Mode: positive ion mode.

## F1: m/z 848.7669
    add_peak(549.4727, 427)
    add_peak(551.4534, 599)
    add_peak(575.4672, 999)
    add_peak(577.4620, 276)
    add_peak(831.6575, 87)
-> Ion formula probably C53H102NO6+. Much of the strong signal is not assigned to this ion. It comes off at 27.7 min.

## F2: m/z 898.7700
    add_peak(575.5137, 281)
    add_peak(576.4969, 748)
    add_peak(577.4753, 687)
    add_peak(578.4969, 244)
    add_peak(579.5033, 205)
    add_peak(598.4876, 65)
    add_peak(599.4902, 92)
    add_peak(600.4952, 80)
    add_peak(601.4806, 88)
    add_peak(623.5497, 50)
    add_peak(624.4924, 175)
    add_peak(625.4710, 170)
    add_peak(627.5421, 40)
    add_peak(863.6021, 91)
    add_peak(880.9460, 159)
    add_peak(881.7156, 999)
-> Ion formula probably C57H102NO6+. The selected precursor is its M+2 isotope peak. It comes off at 27.1 min.

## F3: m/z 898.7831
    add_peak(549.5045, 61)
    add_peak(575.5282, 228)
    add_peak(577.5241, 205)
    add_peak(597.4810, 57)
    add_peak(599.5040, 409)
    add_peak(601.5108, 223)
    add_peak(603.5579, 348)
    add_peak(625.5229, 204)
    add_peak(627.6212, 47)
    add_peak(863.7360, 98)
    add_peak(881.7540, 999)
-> The ion is C57H104NO6+. It comes off at 27.4 min.

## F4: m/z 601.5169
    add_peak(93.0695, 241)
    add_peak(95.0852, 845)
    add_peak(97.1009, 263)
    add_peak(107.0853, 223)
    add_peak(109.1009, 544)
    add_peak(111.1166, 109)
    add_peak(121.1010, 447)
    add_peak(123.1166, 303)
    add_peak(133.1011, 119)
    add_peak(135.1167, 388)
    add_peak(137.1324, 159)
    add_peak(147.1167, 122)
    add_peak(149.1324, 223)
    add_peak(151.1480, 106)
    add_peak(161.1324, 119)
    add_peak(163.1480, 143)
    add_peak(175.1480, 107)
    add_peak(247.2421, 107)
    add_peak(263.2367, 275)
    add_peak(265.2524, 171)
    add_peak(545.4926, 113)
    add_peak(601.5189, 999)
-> Ion formula probably C39H69O4+. Confidence 0.85. It comes off at 27.7 min.
Assigned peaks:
601.5189 precursor
545.4926 C36H65O3+
265.2524 C18H33O+
263.2367 C18H31O+
247.2421 C18H31+
175.1480 C13H19+
163.1480 C12H19+
161.1324 C12H17+
151.1480 C11H19+
149.1324 C11H17+
147.1167 C11H15+
137.1324 C10H17+
135.1167 C10H15+
133.1011 C10H13+
123.1166 C9H15+
121.1010 C9H13+
111.1166 C8H15+
109.1009 C8H13+
107.0853 C8H11+
97.1009 C7H13+
95.0852 C7H11+
93.0695 C7H9+

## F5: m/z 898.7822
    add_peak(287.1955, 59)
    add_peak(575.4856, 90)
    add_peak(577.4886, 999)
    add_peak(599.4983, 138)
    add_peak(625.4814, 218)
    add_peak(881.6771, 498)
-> Ion formula probably C57H104NO6+. Much of the strong signal is not assigned to this ion. It comes off at 27.5 min.

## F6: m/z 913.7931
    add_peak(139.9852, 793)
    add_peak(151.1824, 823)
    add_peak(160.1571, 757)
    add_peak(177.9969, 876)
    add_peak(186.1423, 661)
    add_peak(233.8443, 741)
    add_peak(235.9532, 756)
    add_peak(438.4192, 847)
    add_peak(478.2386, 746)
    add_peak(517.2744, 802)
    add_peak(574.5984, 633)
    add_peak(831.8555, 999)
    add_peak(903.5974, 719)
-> Ion formula probably C57H105N2O6+. This ion alone may not settle the call. It comes off at 27.3 min.

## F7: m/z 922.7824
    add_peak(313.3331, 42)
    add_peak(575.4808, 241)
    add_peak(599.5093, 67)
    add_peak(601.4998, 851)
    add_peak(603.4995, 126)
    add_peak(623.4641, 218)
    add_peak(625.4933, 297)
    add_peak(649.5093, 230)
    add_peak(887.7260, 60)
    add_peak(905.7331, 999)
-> Ion formula probably C59H104NO6+. Much of the strong signal is not assigned to this ion. It comes off at 27.1 min.

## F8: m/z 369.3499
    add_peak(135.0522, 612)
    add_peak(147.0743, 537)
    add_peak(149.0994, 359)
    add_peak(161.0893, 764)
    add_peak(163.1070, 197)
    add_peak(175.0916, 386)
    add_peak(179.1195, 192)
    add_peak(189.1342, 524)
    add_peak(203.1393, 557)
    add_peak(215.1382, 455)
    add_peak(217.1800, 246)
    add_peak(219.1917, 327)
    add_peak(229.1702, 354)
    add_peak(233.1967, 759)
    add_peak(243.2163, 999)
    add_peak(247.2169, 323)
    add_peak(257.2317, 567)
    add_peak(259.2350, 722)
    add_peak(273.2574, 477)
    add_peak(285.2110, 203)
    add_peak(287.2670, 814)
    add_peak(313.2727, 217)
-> Ion formula probably C27H45+. A better scan would help confirm this. Much of the strong signal is not assigned to this ion. It comes off at 27.5 min.

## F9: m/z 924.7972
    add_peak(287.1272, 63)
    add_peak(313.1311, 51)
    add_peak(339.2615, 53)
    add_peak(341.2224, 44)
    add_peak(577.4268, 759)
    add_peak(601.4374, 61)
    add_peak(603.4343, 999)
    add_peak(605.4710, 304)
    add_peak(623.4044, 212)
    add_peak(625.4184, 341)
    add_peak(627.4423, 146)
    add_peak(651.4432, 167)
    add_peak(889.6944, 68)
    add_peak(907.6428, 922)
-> Ion formula probably C59H106NO6+. A better scan would help confirm this. Much of the strong signal is not assigned to this ion. It comes off at 27.6 min.

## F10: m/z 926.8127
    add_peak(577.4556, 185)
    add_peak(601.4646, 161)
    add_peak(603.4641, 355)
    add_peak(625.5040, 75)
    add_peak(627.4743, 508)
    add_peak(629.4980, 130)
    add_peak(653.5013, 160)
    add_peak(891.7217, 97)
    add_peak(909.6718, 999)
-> The ion is C59H108NO6+. A better scan would help confirm this. Much of the strong signal is not assigned to this ion. It comes off at 27.8 min.

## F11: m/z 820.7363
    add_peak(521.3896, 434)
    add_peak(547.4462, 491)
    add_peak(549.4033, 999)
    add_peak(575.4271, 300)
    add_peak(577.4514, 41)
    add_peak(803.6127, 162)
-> The ion is C51H98NO6+. A better scan would help confirm this. Much of the strong signal is not assigned to this ion. It comes off at 27.0 min.

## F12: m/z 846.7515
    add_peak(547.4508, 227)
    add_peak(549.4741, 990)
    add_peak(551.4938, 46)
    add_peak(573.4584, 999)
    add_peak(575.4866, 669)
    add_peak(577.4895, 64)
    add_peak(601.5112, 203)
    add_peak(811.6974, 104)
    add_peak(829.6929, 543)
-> Ion formula probably C53H100NO6+. It comes off at 27.2 min.

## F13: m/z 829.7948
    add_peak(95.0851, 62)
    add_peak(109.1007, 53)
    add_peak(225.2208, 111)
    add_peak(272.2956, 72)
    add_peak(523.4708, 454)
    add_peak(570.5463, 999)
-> By mass alone: 109.1007 C8H13+, 95.0851 C7H11+. It comes off at 27.5 min.

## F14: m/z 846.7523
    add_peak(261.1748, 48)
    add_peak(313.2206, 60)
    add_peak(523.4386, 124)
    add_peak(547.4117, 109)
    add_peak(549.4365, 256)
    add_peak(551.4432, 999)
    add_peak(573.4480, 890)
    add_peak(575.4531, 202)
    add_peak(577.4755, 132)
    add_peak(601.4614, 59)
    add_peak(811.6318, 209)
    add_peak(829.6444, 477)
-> Ion formula probably C53H100NO6+. Much of the strong signal is not assigned to this ion. It comes off at 27.4 min.

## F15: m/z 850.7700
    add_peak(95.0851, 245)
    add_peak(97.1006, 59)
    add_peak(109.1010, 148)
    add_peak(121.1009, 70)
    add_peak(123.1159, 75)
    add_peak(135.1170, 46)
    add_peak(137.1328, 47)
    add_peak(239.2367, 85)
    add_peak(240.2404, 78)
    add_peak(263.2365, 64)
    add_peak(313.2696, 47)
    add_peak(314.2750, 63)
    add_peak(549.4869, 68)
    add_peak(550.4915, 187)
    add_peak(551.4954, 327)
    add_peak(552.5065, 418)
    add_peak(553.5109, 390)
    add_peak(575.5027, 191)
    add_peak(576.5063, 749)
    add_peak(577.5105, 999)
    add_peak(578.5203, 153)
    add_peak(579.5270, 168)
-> The ion is C53H102NO6+. The selected precursor is its M+2 isotope peak. It comes off at 27.7 min.

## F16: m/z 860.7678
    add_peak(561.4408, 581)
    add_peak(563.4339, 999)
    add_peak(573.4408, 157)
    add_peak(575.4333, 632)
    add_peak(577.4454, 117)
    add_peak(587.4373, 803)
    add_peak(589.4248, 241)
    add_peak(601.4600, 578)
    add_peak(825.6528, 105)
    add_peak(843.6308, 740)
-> The ion is C54H102NO6+. A better scan would help confirm this. Much of the strong signal is not assigned to this ion. It comes off at 27.4 min.

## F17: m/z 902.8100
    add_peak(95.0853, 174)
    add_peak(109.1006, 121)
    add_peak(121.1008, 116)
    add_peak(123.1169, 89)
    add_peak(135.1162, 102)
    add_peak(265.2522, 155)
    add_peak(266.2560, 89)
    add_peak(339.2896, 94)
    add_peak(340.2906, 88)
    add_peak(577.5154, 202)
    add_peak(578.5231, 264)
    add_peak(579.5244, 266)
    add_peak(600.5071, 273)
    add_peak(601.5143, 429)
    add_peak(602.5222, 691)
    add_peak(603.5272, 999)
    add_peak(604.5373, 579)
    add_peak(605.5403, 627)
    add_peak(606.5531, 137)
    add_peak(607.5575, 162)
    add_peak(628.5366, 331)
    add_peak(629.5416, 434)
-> The ion is C57H108NO6+. A better scan would help confirm this. It comes off at 27.8 min.

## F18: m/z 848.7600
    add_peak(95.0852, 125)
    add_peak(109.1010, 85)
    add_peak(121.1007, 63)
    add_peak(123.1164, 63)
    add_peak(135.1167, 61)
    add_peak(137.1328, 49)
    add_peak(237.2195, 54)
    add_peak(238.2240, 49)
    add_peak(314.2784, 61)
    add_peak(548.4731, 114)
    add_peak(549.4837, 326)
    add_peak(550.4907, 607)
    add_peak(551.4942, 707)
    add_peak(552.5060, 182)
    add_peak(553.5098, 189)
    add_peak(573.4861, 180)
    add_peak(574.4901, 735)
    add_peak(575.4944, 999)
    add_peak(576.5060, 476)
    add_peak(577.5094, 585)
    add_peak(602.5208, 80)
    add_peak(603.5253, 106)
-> The ion is C53H100NO6+. The selected precursor is its M+2 isotope peak. It comes off at 27.3 min.

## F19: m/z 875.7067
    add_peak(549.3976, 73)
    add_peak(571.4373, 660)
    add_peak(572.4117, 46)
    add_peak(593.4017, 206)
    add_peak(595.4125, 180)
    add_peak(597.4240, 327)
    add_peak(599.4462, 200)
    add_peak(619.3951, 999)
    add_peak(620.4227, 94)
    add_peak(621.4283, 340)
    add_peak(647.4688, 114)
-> The ion is C55H96NaO6+. A better scan would help confirm this. It comes off at 27.0 min.

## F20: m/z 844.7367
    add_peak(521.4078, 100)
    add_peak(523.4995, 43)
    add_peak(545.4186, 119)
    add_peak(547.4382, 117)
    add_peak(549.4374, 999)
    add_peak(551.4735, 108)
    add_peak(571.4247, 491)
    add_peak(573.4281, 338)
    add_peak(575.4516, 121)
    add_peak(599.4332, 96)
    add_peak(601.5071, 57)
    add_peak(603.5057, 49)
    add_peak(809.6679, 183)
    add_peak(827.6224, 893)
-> Ion formula probably C53H98NO6+. Much of the strong signal is not assigned to this ion. It comes off at 26.9 min.

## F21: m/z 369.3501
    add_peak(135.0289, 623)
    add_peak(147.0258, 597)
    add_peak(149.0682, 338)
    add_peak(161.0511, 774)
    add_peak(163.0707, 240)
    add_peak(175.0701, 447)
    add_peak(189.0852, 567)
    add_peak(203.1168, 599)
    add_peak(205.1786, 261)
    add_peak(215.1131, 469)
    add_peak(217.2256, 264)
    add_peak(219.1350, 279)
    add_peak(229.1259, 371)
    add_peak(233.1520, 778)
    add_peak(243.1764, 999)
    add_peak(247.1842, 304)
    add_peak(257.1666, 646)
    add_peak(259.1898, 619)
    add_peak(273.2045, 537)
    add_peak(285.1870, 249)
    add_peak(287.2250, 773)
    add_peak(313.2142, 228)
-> The ion is C27H45+. A better scan would help confirm this. Much of the strong signal is not assigned to this ion. It comes off at 27.8 min.

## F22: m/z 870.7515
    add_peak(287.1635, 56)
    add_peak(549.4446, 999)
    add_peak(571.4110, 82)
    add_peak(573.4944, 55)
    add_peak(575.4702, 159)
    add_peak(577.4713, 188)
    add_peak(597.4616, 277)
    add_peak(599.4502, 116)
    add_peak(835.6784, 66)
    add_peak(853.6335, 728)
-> Ion formula probably C55H100NO6+. Much of the strong signal is not assigned to this ion. It comes off at 27.0 min.

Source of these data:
Species: Homo sapiens
Instrument: LTQ Velos ETD
Study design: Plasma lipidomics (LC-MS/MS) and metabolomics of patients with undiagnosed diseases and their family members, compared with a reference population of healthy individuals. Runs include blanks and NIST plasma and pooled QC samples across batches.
Preparation in this study: Plasma extracted with MPLEx (chloroform/methanol 2:1); lipids analysed by UPLC CSH column, ESI positive mode, Velos-ETD Orbitrap with HCD/CID fragmentation.
Material: blood plasma
Method: LC-MS/MS lipidomics, positive mode
Clinical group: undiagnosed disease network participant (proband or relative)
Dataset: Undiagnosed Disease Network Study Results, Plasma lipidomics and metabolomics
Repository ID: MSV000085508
